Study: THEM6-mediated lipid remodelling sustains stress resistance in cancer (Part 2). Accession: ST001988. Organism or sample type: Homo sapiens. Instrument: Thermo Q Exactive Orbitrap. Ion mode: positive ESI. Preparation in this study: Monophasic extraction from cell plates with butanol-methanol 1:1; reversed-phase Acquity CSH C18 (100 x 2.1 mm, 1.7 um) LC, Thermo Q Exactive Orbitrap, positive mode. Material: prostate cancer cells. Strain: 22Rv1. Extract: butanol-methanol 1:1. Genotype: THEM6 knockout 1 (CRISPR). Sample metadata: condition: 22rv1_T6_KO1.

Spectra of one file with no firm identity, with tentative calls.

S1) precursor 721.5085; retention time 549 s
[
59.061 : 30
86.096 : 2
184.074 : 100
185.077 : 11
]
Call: Tentative composition C44H70N2O4P+. Another ion of the same compound would help confirm this. Estimated probability 0.82.
Assigned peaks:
184.074: C5H15NO4P+
59.061: C2H7N2+

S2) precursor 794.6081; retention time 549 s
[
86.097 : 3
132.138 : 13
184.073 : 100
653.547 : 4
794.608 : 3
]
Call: Ion C46H85NO7P+, likely [M+H]+ of C46H84NO7P; structure open. Class: Glycerophospholipids. Estimated probability 0.97.
Assigned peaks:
794.608: C46H85NO7P+ precursor
653.547: C36H78O7P+
184.073: C5H15NO4P+
132.138: C7H18NO+

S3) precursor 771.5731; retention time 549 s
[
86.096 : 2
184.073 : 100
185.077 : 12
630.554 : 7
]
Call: The ion is C43H81NO8P+. Class: Glycerophospholipids. The selected precursor is its M+1 isotope peak. Estimated probability 0.97.

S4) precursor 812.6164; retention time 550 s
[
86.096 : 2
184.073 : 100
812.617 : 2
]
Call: Ion C46H87NO8P+, likely [M+H]+ of C46H86NO8P; structure open. Class: Glycerophospholipids. Estimated probability 0.89.
Assigned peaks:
812.617: C46H87NO8P+ precursor
184.073: C5H15NO4P+

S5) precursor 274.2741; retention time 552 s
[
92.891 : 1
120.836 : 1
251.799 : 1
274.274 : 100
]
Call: Tentative composition C16H36NO2+.

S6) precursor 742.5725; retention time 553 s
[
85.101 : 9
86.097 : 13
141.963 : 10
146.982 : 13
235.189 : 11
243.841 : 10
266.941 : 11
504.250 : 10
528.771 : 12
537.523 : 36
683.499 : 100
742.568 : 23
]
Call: Losses from the precursor: C3H9N to 683.499. Low-mass fragments fit 86.097 C5H12N+, 85.101 C6H13+. Formula: undetermined. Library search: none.

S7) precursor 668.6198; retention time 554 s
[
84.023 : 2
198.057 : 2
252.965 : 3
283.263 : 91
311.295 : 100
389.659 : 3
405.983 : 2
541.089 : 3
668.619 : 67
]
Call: Tentative composition C41H82NO5+. Estimated probability 0.77.
Assigned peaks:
668.619: C41H82NO5+ precursor
311.295: C20H39O2+
283.263: C18H35O2+

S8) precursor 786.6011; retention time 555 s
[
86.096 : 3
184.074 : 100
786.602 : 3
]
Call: The ion is C44H85NO8P+. Class: Glycerophospholipids. Estimated probability 1.00.
Assigned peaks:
786.602: C44H85NO8P+ precursor
184.074: C5H15NO4P+

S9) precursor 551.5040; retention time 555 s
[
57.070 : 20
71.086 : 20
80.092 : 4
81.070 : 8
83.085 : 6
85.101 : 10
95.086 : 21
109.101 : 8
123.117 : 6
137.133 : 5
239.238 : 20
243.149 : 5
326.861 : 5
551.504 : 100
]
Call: Tentative composition C35H67O4+.
Assigned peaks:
551.504: C35H67O4+ precursor
137.133: C10H17+
123.117: C9H15+
109.101: C8H13+
95.086: C7H11+
85.101: C6H13+
83.085: C6H11+
81.070: C6H9+
71.086: C5H11+
57.070: C4H9+

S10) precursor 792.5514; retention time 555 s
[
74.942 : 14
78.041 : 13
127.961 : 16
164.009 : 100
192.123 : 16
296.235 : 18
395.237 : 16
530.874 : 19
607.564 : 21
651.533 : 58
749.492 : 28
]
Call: Likely the lipid PE 38:3 (C43H80NO8P, [M+Na]+). Estimated probability 0.80.
Assigned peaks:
607.564: C37H76NaO4+
395.237: C29H31O+
192.123: C8H18NO4+
164.009: C2H8NNaO4P+

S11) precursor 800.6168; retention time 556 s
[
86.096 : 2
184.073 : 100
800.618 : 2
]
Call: Tentative composition C45H87NO8P+. Class: Glycerophospholipids. Estimated probability 0.87.
Assigned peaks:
800.618: C45H87NO8P+ precursor
184.073: C5H15NO4P+

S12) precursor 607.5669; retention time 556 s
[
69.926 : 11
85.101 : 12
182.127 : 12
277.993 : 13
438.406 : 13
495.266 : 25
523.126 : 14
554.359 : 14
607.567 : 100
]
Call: Tentative composition C39H75O4+.

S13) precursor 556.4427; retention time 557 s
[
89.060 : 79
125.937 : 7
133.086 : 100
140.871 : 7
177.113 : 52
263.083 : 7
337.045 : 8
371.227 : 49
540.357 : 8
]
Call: Likely Octaethylene glycol monododecyl ether, CCCCCCCCCCCCOCCOCCOCCOCCOCCOCCOCCOCCO or a close isomer (C28H58O9, [M+NH4]+). Class: Organooxygen compounds. Estimated probability 0.75.
Structure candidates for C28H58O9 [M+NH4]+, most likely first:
Octaethylene glycol monododecyl ether, CCCCCCCCCCCCOCCOCCOCCOCCOCCOCCOCCOCCO 0.75
not listed 0.25
Assigned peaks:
371.227: C16H35O9+
177.113: C8H17O4+
133.086: C6H13O3+
89.060: C4H9O2+

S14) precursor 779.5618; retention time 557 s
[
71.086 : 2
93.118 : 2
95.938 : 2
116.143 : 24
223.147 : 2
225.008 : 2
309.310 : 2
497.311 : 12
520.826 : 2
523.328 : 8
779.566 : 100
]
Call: Low-mass fragments fit 116.143 C7H18N+, 71.086 C5H11+. Formula: undetermined. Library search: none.

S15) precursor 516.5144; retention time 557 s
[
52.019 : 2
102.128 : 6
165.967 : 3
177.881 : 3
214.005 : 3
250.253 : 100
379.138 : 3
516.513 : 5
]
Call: Tentative composition C35H66NO+. Estimated probability 0.81.
Assigned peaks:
516.513: C35H66NO+ precursor
250.253: C17H32N+
102.128: C6H16N+

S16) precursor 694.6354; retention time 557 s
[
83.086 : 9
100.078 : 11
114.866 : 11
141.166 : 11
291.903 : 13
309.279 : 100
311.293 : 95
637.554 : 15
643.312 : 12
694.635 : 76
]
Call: The ion is C43H84NO5+.

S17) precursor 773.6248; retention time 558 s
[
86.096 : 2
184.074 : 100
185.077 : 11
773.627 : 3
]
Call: Likely the lipid PC O-36:2 (C44H86NO7P, [M+H]+). The selected precursor is its M+1 isotope peak. Estimated probability 0.78.

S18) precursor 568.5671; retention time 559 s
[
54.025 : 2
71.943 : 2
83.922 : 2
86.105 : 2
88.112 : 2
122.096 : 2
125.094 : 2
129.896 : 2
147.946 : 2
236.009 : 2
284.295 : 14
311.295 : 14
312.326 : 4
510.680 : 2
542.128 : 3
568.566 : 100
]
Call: Ion C36H74NO3+, likely [M+H]+ of C36H73NO3; structure open. Estimated probability 0.80.
Assigned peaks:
568.566: C36H74NO3+ precursor
312.326: C20H42NO+
311.295: C20H39O2+
284.295: C18H38NO+
122.096: C8H12N+
88.112: C5H14N+

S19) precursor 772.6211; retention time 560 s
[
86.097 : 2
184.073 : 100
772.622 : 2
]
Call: Ion C44H87NO7P+, likely [M+H]+ of C44H86NO7P; structure open. Class: Glycerophospholipids. Estimated probability 0.84.
Assigned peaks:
772.622: C44H87NO7P+ precursor
184.073: C5H15NO4P+

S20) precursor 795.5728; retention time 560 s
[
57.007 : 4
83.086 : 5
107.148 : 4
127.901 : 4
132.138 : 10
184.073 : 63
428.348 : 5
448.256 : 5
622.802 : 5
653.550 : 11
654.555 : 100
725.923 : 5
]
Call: The ion is C45H81NO8P+. The selected precursor is its M+1 isotope peak.

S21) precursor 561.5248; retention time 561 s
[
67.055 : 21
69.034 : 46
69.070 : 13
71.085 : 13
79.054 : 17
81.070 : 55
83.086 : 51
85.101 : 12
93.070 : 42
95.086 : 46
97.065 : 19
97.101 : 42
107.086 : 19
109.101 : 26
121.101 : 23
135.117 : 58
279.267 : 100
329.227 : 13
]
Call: Tentative composition C37H69O3+. Estimated probability 0.70.
Assigned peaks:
135.117: C10H15+
121.101: C9H13+
109.101: C8H13+
107.086: C8H11+
97.101: C7H13+
97.065: C6H9O+
95.086: C7H11+
93.070: C7H9+
85.101: C6H13+
83.086: C6H11+
81.070: C6H9+
79.054: C6H7+
71.085: C5H11+
69.070: C5H9+
69.034: C4H5O+
67.055: C5H7+

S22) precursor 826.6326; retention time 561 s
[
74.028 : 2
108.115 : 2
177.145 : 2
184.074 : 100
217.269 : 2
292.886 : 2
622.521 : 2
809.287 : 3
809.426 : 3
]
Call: Tentative composition C47H89NO8P+. Class: Glycerophospholipids. Estimated probability 0.87.
Assigned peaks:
184.074: C5H15NO4P+

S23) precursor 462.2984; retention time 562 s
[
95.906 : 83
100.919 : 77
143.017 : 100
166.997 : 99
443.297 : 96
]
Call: The ion is C23H45NO6P+. Another ion of the same compound would help confirm this.

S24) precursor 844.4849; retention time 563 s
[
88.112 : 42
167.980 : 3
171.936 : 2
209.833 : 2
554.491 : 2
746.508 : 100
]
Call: Losses from the precursor: H3PO4 to 746.508. Low-mass fragments fit 88.112 C5H14N+. Formula: undetermined. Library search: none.

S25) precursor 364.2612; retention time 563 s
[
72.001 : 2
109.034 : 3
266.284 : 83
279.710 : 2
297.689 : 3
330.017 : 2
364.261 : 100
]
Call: Tentative composition C18H39NO4P+. Estimated probability 0.62.
Assigned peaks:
364.261: C18H39NO4P+ precursor
266.284: C18H36N+
